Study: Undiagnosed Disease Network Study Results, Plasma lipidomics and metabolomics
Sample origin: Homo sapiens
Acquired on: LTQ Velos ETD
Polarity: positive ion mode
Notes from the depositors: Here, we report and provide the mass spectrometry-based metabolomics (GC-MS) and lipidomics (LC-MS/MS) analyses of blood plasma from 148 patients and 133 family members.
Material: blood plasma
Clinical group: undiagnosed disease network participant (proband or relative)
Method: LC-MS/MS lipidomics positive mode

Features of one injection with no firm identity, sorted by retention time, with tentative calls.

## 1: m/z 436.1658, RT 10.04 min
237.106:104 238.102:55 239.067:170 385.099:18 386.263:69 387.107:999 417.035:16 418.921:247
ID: Tentative composition C24H23FN3O4+. A better scan would help confirm this. Much of the strong signal is not assigned to this ion.

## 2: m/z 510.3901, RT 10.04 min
104.107:999[C5H14NO+] 125.000:38 184.073:206[C5H15NO4P+] 510.392:653[C26H57NO6P+ (precursor)]
ID: Probably LPC O-18:0, C26H56NO6P, as [M+H]+. (p = 0.75)

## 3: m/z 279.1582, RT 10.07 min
94.938:13 95.084:15 102.133:10 123.116:13 149.023:999[C8H5O3+ loss of C8H18O] 189.189:10 201.953:11 248.227:11 254.983:11 265.008:12
ID: Tentatively Dibutyl phthalate, CCCCOC(=O)c1ccccc1C(=O)OCCCC or a related isomer (C16H22O4, [M+H]+). Likely class: Benzene and substituted derivatives. (p = 0.52).
Candidates for C16H22O4 [M+H]+, with the chance of each: Dibutyl phthalate, CCCCOC(=O)c1ccccc1C(=O)OCCCC 0.52; Diisobutyl phthalate, CC(C)COC(=O)c1ccccc1C(=O)OCC(C)C 0.07; MEHP, CCCCC(CC)COC(=O)c1ccccc1C(=O)O 0.05; something else 0.36

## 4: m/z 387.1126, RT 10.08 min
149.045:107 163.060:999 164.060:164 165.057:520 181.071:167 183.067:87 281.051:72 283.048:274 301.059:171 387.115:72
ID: Candidate ion formulas, none certain: C16H24N2O5PS+, score 0.11. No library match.

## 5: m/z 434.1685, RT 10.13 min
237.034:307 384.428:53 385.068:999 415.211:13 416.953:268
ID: Tentative composition C22H26F2N3O2S+. A better scan would help confirm this. Much of the strong signal is not assigned to this ion.

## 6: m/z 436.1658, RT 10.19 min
113.859:41 121.937:48 163.060:124 183.047:38 237.079:836[C12H12FNO3+•] 238.079:308[C16H11FO+•] 239.076:999 417.929:51 433.283:45
ID: Tentative composition C24H23FN3O4+. Likely class: Camptothecins. A better scan would help confirm this. (p = 0.69)

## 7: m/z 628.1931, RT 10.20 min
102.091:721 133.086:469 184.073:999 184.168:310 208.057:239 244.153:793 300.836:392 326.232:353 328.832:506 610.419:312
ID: Likely siloxane background ion. A better scan would help confirm this. (p = 0.93)

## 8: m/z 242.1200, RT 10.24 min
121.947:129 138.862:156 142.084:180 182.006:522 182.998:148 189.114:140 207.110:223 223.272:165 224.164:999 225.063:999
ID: Tentative composition C12H20NO2S+. A better scan would help confirm this. Much of the strong signal is not assigned to this ion.

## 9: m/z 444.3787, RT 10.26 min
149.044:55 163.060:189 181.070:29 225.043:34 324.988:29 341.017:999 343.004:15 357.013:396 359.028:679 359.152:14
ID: Likely siloxane background ion. (p = 0.95)

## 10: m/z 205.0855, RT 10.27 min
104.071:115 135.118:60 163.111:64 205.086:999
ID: Tentative composition C12H13O3+. A better scan would help confirm this.

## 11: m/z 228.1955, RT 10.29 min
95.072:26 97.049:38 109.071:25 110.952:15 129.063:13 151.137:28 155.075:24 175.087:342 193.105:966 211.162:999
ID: Tentative composition C13H26NO2+. Much of the strong signal is not assigned to this ion.

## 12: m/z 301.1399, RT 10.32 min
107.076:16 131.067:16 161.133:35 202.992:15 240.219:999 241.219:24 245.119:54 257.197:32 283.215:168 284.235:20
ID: Tentative composition C16H22NaO4+. A better scan would help confirm this.

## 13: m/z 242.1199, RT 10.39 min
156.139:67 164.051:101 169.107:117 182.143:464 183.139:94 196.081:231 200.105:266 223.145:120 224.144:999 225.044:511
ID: Tentative composition C12H20NO2S+. A better scan would help confirm this. Much of the strong signal is not assigned to this ion.

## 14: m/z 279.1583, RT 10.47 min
95.085:23 123.116:18 149.023:999[C8H5O3+ loss of C8H18O] 201.048:16 262.783:12
ID: C16H23O4+; most likely C16H22O4 as [M+H]+. No structure assigned. Likely class: Benzene and substituted derivatives. (p = 0.97).
Candidates for C16H22O4 [M+H]+, with the chance of each: Dibutyl phthalate, CCCCOC(=O)c1ccccc1C(=O)OCCCC 0.30; Diisobutyl phthalate, CC(C)COC(=O)c1ccccc1C(=O)OCC(C)C 0.11; MEHP, CCCCC(CC)COC(=O)c1ccccc1C(=O)O 0.07; Octyl hydrogen phthalate, CCCCCCCCOC(=O)c1ccccc1C(=O)O 0.05; something else 0.47

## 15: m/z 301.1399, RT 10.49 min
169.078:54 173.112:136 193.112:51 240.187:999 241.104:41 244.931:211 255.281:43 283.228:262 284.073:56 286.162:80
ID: The ion is C16H22NaO4+. Another ion of the same compound would help confirm this.
